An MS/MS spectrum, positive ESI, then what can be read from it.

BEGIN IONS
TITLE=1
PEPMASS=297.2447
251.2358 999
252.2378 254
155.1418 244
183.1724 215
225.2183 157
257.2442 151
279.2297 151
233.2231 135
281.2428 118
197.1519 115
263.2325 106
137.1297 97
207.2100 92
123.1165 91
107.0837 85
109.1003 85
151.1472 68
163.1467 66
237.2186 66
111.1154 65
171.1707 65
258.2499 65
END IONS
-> Ion formula probably C18H33O3+. This scan alone may not settle the call. tR 6.5 min.
Fragment ions: 279.2297: C18H31O2+ (loss of H2O) | 251.2358: C17H31O+ (loss of CH2O2) | 237.2186: C16H29O+ (loss of C2H4O2) | 233.2231: C17H29+ (loss of CH2O2 + H2O) | 225.2183: C15H29O+ (loss of C3H4O2) | 207.2100: C15H27+ (loss of C3H6O3) | 197.1519: C12H21O2+ (loss of C6H12O) | 183.1724: C12H23O+ (loss of C6H10O2) | 163.1467: C12H19+ (loss of C6H14O3) | 155.1418: C10H19O+ (loss of C8H14O2) | 151.1472: C11H19+ (loss of C7H14O3) | 123.1165: C9H15+ (loss of C9H18O3) | 111.1154: C8H15+ (loss of C10H18O3) | 109.1003: C8H13+ (loss of C10H20O3) | 107.0837: C8H11+ (loss of C10H22O3)

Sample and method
Sample origin: Homo sapiens
Acquired on: maXis
This injection: material: skin swab
Study: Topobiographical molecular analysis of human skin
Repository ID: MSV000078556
